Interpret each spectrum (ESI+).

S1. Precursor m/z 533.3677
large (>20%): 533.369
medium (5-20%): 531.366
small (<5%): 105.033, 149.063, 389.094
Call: Best ion formula, uncertain: C26H54NaO9+. Another ion of the same compound would help confirm this. Elutes at 6.3 min.

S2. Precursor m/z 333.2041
large (>20%): 105.034 [C7H5O+], 149.060 [C9H9O2+]
medium (5-20%): 150.062, 197.015, 215.023
small (<5%): 179.002, 267.056, 285.066, 333.206 [C20H29O4+ (precursor)]
Call: Best ion formula, uncertain: C20H29O4+. Possibly formed in the source. Elutes at 6.4 min.

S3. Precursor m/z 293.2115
large (>20%): 293.211 [C18H29O3+ (precursor)]
medium (5-20%): 95.051 [C6H7O+], 149.060 [C9H9O2+], 151.113 [C10H15O+], 179.003, 215.021
small (<5%): 105.034 [C7H5O+]
Call: Ion formula C18H29O3+; adduct and structure open. This scan alone may not settle the call. Elutes at 6.2 min.
Chance of each structure for C18H28O3 [M+H]+: FA 18:4+1O, CCC=CCC1C(=O)C=CC1CCCCCCCC(=O)O (6%); 8-[5-[(E)-hex-1-enyl]furan-2-yl]octanoic acid, CCCCC=Cc1ccc(CCCCCCCC(=O)O)o1 (5%); something else (89%)

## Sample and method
Source: Homo sapiens
MS platform: maXis
Preparation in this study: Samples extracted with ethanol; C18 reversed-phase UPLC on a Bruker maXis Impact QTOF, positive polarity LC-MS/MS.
Material: skin swab
Method: C18 RP-UPLC maXis Impact positive mode
Clinical group: healthy late preterm infant
